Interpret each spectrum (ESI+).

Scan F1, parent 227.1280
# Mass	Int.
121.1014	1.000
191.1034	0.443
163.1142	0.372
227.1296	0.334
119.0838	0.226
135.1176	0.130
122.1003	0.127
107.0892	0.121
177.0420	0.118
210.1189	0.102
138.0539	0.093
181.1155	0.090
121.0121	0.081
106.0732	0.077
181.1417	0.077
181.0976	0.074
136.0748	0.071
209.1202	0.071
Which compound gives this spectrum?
C12H19O4+; most likely C12H18O4 as [M+H]+. No structure assigned. It comes off at 2.5 min.

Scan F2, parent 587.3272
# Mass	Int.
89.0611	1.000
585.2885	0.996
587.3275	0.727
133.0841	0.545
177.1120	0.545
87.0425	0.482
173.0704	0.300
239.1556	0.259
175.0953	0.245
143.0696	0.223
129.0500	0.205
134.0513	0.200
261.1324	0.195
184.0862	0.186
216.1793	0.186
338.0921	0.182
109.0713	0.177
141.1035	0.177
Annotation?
Ion formula probably C26H51O14+. A better scan would help confirm this. Much of the strong signal is not assigned to this ion. It comes off at 2.5 min.

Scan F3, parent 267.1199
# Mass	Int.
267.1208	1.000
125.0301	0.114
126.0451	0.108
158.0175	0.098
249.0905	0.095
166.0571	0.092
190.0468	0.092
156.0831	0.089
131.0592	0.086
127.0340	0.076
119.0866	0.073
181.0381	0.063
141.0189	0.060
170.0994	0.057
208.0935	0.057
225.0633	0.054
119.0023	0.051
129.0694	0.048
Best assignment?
Ion formula probably C12H20NaO5+. This ion alone may not settle the call. It comes off at 2.5 min.

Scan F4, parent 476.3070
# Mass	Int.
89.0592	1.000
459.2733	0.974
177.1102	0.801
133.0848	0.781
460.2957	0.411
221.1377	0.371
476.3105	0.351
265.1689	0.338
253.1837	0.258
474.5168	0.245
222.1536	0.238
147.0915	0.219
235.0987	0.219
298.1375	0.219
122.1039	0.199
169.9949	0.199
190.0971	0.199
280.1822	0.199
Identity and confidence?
Ion formula probably C20H46NO11+. A better scan would help confirm this. Much of the strong signal is not assigned to this ion. It comes off at 2.5 min.

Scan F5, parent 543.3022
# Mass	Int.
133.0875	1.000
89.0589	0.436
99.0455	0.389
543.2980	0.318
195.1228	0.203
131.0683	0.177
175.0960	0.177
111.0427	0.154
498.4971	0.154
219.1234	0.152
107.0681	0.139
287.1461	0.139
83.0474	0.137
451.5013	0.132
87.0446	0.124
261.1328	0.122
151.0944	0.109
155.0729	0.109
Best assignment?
Low-mass fragments fit 89.0589 C4H9O2+, 87.0446 C4H7O2+. It comes off at 2.5 min.

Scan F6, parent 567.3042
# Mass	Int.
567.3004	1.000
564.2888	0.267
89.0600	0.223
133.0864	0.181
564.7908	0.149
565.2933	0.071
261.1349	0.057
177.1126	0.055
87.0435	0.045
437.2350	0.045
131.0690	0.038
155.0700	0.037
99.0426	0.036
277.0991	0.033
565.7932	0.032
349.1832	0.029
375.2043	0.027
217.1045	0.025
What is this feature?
Low-mass fragments fit 133.0864 C6H13O3+, 89.0600 C4H9O2+, 87.0435 C4H7O2+. It comes off at 2.7 min.

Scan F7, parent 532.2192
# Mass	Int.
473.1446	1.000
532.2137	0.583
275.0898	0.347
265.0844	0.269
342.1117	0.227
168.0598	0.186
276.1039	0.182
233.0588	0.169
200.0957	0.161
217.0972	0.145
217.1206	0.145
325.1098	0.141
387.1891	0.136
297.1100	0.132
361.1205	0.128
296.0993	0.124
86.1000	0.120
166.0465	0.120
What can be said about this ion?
Losses from the precursor: C3H9N to 473.1446. It comes off at 2.4 min.

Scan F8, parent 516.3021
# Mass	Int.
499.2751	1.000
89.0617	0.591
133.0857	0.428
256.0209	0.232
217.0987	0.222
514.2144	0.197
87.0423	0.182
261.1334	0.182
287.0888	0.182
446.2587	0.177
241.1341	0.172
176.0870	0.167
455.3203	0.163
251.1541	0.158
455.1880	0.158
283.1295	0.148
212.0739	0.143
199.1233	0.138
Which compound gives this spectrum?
Losses from the precursor: NH3 to 499.2751. It comes off at 2.5 min.

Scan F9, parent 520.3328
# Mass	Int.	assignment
133.0860	1.000	C6H13O3+ from *CCOCCOCCO
177.1117	0.685	C8H17O4+ from *CCOCCOCCOCCO
89.0603	0.643	C4H9O2+ from *CCOCCO
503.3076	0.630	C22H47O12+
221.1384	0.242	C10H21O5+ from *CCOCCOCCOCCOCCO
134.0896	0.167
327.2033	0.161
86.0973	0.156
164.0658	0.128
415.2554	0.121
133.0525	0.119
504.3152	0.110
520.3354	0.110	precursor
505.3103	0.104
506.3373	0.099
169.0480	0.084
228.0494	0.084	C9H10NO6+
371.2310	0.084
Which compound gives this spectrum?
[M+NH4]+ of C22H46O12, probably undecaethylene glycol, OCCOCCOCCOCCOCCOCCOCCOCCOCCOCCOCCO. Class: Organooxygen compounds. Confidence 0.86. It comes off at 2.5 min.
Chance of each structure for C22H46O12 [M+NH4]+: undecaethylene glycol, OCCOCCOCCOCCOCCOCCOCCOCCOCCOCCOCCO (0.86); something else (0.14)

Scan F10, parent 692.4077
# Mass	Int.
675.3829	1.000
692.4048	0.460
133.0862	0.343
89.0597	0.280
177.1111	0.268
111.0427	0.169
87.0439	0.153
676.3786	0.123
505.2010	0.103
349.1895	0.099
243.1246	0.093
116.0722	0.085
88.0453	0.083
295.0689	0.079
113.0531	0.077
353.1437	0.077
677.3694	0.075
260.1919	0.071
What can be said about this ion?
Formula candidates: C34H59N3NaO10+, score 0.35. Losses from the precursor: NH3 to 675.3829. Low-mass fragments fit 133.0862 C6H13O3+, 89.0597 C4H9O2+, 87.0439 C4H7O2+. It comes off at 2.6 min.

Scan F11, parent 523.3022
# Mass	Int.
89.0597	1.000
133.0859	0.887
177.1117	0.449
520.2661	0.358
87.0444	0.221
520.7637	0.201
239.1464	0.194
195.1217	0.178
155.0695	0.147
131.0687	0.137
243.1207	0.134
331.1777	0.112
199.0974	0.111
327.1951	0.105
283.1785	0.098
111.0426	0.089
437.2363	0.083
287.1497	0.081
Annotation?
Low-mass fragments fit 89.0597 C4H9O2+, 87.0444 C4H7O2+. It comes off at 2.7 min.

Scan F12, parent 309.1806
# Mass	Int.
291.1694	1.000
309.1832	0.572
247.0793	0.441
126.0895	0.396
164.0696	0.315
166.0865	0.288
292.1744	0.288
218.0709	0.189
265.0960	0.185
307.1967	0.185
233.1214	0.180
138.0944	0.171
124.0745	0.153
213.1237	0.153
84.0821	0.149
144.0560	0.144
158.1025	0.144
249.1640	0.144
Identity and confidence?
Losses from the precursor: H2O to 291.1694. It comes off at 2.6 min.

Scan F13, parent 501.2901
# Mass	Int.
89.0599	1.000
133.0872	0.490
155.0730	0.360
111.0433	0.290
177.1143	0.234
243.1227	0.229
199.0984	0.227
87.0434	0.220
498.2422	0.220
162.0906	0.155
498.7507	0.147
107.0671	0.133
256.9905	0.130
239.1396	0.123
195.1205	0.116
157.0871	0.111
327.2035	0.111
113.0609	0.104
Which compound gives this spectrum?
Ion formula probably C22H45O12+. A better scan would help confirm this. It comes off at 2.6 min.

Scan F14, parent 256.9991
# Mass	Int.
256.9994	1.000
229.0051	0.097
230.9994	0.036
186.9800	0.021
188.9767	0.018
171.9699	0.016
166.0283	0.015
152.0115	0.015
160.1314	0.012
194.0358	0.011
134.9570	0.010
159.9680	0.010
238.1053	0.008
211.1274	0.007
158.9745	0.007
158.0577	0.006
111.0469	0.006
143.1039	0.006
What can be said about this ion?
Ion formula probably C9H7Cl2N4O+. A better scan would help confirm this. It comes off at 2.6 min.

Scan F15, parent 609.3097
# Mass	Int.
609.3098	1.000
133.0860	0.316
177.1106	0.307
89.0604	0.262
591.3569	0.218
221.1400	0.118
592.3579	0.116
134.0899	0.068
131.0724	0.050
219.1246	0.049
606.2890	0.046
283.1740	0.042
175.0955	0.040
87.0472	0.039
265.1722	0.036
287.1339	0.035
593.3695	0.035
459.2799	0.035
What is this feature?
Ion formula probably C26H50NaO14+. This ion alone may not settle the call. It comes off at 2.6 min.

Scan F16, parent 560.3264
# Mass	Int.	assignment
543.3026	1.000	C24H47O13+
89.0588	0.284	C4H9O2+
133.0866	0.211	C6H13O3+
177.1133	0.187
560.3282	0.160	precursor
544.3159	0.136
261.1333	0.118	C12H21O6+
155.0704	0.093	C8H11O3+
111.0453	0.092
349.1840	0.087
305.1570	0.083
99.0422	0.075
221.1380	0.072	C10H21O5+
86.0965	0.070
199.0954	0.068	C10H15O4+
173.0842	0.065
393.2146	0.059
455.2370	0.057
What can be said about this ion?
Ion formula probably C24H50NO13+. Confidence 0.54. It comes off at 2.5 min.

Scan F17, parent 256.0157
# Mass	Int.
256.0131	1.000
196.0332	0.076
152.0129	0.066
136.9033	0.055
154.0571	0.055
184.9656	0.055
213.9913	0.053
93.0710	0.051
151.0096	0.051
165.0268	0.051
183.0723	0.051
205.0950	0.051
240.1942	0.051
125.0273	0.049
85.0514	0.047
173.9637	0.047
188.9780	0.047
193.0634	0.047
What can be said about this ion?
Ion formula probably C9H8Cl2N5+. It comes off at 2.5 min.

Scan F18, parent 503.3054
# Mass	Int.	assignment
133.0849	1.000	C6H13O3+ from *CCOCCOCCO
89.0602	0.920	C4H9O2+ from *CCOCCO
177.1125	0.397	C8H17O4+ from *CCOCCOCCOCCO
503.3075	0.390	precursor
126.0901	0.219
87.0462	0.157
131.0683	0.153
276.0519	0.153
132.0833	0.136
501.2336	0.136
146.0704	0.132
206.1161	0.132
210.0448	0.132
324.1067	0.129
175.0917	0.122
251.1047	0.115	C17H15O2+
79.0584	0.112
129.0660	0.112
Best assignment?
[M+H]+ of C22H46O12, probably undecaethylene glycol, OCCOCCOCCOCCOCCOCCOCCOCCOCCOCCOCCO. Class: Organooxygen compounds. Confidence 0.85. It comes off at 2.5 min.
Chance of each structure for C22H46O12 [M+H]+: undecaethylene glycol, OCCOCCOCCOCCOCCOCCOCCOCCOCCOCCOCCO (0.85); something else (0.15)

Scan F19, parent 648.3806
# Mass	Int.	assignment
631.3521	1.000	C28H55O15+
133.0857	0.496	C6H13O3+
632.3569	0.451
89.0611	0.322
217.0978	0.242
283.1818	0.205
225.1284	0.197	C16H17O+
349.1804	0.197	C23H25O3+
86.0970	0.193
177.1095	0.189
329.1416	0.189
613.3373	0.170
646.2361	0.167
261.1412	0.159
287.1331	0.159	C10H23O9+
393.2043	0.155
281.0663	0.151	C13H13O7+
245.0626	0.144
What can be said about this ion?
C28H58NO15+; most likely C28H54O15 as [M+NH4]+. No structure assigned. A better scan would help confirm this. Confidence 0.88. It comes off at 2.6 min.
Chance of each structure for C28H54O15 [M+NH4]+: OCCOCCOCCOCCOCCOCCOC1COC2C(OCCOCCOCCOCCOCCO)COC12 (in silico) (0.07); O=C(O)CCCCC(=O)OCCOCCOCCOCCOCCOCCOCCOCCOCCOCCOCCO (0.04); something else (0.89)

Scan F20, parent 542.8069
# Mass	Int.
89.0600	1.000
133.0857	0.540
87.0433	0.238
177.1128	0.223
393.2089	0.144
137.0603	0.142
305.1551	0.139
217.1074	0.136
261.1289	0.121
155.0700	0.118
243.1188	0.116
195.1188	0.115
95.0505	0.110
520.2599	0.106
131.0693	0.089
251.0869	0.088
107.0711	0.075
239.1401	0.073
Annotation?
Low-mass fragments fit 107.0711 C4H11O3+, 89.0600 C4H9O2+, 87.0433 C4H7O2+. It comes off at 2.7 min.

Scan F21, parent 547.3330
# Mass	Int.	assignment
133.0860	1.000	C6H13O3+ from *CCOCCOCCO
89.0598	0.871	C4H9O2+ from *CCOCCO
177.1112	0.706	C8H17O4+ from *CCOCCOCCOCCO
221.1308	0.107	C17H17+
547.3392	0.093
249.0916	0.087	C17H13O2+
134.0882	0.083
239.1455	0.083
86.0955	0.081
90.0627	0.081
405.6840	0.081
437.1153	0.078
231.1061	0.074
389.0996	0.074
256.0360	0.072
297.1251	0.068
529.7241	0.068
526.9865	0.066
Identity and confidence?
[M+H]+ of C24H50O13, probably dodecaethylene glycol, OCCOCCOCCOCCOCCOCCOCCOCCOCCOCCOCCOCCO. Class: Organooxygen compounds. Confidence 0.81. It comes off at 2.6 min.
Chance of each structure for C24H50O13 [M+H]+: dodecaethylene glycol, OCCOCCOCCOCCOCCOCCOCCOCCOCCOCCOCCOCCO (0.81); something else (0.19)

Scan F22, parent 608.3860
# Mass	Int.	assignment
133.0858	1.000	C6H13O3+ from *CCOCCOCCO
89.0591	0.749	C4H9O2+ from *CCOCCO
608.3852	0.714	precursor
591.3558	0.663	C26H55O14+
177.1115	0.434	C8H17O4+ from *CCOCCOCCOCCO
221.1438	0.171
265.1648	0.130	C12H25O6+ from *CCOCCOCCOCCOCCOCCO
87.0443	0.125	C4H7O2+
503.3030	0.123	C22H47O12+ from *OCCOCCOCCOCCOCCOCCOCCOCCOCCOCCOCCO
400.1508	0.121
591.3096	0.117
592.3679	0.111
459.2843	0.099
219.1181	0.084	C17H15+
327.2028	0.082	C14H31O8+ from *OCCOCCOCCOCCOCCOCCOCCO
248.0825	0.080
216.1102	0.078
353.2107	0.078
Annotation?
[M+NH4]+ of C26H54O14, probably HO-PEG13-OH, OCCOCCOCCOCCOCCOCCOCCOCCOCCOCCOCCOCCOCCO. Class: Organooxygen compounds. Confidence 0.82. It comes off at 2.6 min.
Chance of each structure for C26H54O14 [M+NH4]+: HO-PEG13-OH, OCCOCCOCCOCCOCCOCCOCCOCCOCCOCCOCCOCCOCCO (0.82); something else (0.18)

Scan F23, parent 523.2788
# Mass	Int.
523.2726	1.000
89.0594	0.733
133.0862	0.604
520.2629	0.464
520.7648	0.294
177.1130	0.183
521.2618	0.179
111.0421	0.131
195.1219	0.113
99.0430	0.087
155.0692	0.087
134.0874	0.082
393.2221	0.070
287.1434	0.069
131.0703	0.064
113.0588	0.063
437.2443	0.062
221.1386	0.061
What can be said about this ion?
Low-mass fragments fit 133.0862 C6H13O3+, 89.0594 C4H9O2+. It comes off at 2.7 min.

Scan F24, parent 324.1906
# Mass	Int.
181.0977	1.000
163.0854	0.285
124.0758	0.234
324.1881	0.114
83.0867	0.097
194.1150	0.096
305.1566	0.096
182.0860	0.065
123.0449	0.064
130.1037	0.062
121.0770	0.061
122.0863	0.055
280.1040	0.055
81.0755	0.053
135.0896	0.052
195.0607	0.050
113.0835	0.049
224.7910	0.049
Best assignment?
Formula candidates: C16H26N3O4+, score 0.28. Low-mass fragments fit 123.0449 C7H7O2+. It comes off at 2.4 min.

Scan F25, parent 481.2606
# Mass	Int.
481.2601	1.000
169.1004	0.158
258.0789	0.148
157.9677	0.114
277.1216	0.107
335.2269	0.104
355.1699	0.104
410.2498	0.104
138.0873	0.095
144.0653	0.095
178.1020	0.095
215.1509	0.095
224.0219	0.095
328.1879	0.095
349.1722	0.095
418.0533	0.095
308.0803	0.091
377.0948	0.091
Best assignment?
Ion formula probably C20H42NaO11+. This ion alone may not settle the call. It comes off at 2.5 min.
